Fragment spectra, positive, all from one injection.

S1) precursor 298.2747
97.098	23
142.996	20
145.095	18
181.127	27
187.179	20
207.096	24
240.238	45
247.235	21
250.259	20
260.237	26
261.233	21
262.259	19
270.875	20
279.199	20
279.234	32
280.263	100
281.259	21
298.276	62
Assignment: Likely formula C18H35NO2 ([M+H]+, ion C18H36NO2+). Some main peaks are unassigned, so the spectrum may be mixed. tR 302 s.

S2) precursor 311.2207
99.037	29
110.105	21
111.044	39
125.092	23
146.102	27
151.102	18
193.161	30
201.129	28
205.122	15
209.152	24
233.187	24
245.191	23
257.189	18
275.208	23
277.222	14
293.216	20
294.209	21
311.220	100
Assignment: Best ion formula, uncertain: C18H31O4+. This scan alone may not settle the call. Some main peaks are unassigned, so the spectrum may be mixed. tR 305 s.

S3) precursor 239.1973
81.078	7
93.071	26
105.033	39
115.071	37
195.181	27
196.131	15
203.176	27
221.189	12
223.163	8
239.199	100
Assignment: Mass differences fit 2 H2O to 203.176. Formula: undetermined. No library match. tR 306 s.

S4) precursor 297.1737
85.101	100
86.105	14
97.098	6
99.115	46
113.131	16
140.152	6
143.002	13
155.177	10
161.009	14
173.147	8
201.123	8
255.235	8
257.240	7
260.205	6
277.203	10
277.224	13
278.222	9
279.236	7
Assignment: Fragments with one fitting formula: 85.101 C6H13+. Formula: undetermined. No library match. tR 306 s.

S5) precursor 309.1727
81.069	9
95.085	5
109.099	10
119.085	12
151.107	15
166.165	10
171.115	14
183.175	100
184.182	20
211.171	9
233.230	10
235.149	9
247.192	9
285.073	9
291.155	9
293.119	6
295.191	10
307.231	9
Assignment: Likely formula C14H28O5S ([M+H]+, ion C14H29O5S+). This scan alone may not settle the call. tR 303 s.
Assigned peaks: m/z 247.192 C13H27O4+ loss of CH2OS | m/z 183.175 C12H23O+ | m/z 171.115 C13H15+ | m/z 119.085 C9H11+ | m/z 95.085 C7H11+ | m/z 81.069 C6H9+
Possible structures for C14H28O5S [M+H]+ (probability): 0.35 2-dodecanoyloxyethanesulfonic acid, CCCCCCCCCCCC(=O)OCCS(=O)(=O)O | 0.65 none of these

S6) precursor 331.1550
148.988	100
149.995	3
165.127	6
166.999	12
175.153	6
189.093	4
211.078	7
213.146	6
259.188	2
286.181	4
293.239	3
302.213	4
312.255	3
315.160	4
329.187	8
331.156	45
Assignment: [M+Na]+ of C14H28O5S; a weak lead is 2-dodecanoyloxyethanesulfonic acid, CCCCCCCCCCCC(=O)OCCS(=O)(=O)O or something close to it. This scan alone may not settle the call. tR 302 s.
Assigned peaks: m/z 331.156 C14H28NaO5S+ (precursor) | m/z 211.078 C11H15O2S+ | m/z 165.127 C11H17O+ | m/z 148.988 C2H6NaO4S+
Possible structures for C14H28O5S [M+Na]+ (probability): 0.52 2-dodecanoyloxyethanesulfonic acid, CCCCCCCCCCCC(=O)OCCS(=O)(=O)O | 0.48 none of these

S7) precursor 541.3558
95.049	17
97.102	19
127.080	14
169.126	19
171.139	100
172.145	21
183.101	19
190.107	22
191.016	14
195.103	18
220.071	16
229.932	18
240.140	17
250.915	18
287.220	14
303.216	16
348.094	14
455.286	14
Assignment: Likely formula C26H52O11 ([M+H]+, ion C26H53O11+). This scan alone may not settle the call. tR 301 s.
Assigned peaks: m/z 455.286 C21H43O10+ loss of C5H10O | m/z 303.216 C16H31O5+ | m/z 287.220 C16H31O4+ | m/z 195.103 C11H15O3+ | m/z 183.101 C10H15O3+ | m/z 171.139 C10H19O2+ | m/z 97.102 C7H13+ | m/z 95.049 C6H7O+
Possible structures for C26H52O11 [M+H]+ (probability): 0.46 CCCCCCCC(=O)OCCOCCOCCOCCOCCOCCOCCOCCOCCO | 0.13 CCCCC(CC)C(=O)OCCOCCOCCOCCOCCOCCOCCOCCOCCO | 0.41 none of these

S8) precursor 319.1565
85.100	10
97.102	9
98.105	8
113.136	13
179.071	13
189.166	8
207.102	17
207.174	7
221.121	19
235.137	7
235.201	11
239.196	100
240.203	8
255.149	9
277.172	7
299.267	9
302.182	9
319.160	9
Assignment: Fragments with one fitting formula: 97.102 C7H13+, 85.100 C6H13+. Formula: undetermined. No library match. tR 306 s.

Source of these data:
Sample origin: Homo sapiens
MS platform: maXis
Preparation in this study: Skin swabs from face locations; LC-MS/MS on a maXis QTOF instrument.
This injection: time: day 1, 24 hours after first use; treatment: Colgate facial cleanser; material: facial skin swab
Project: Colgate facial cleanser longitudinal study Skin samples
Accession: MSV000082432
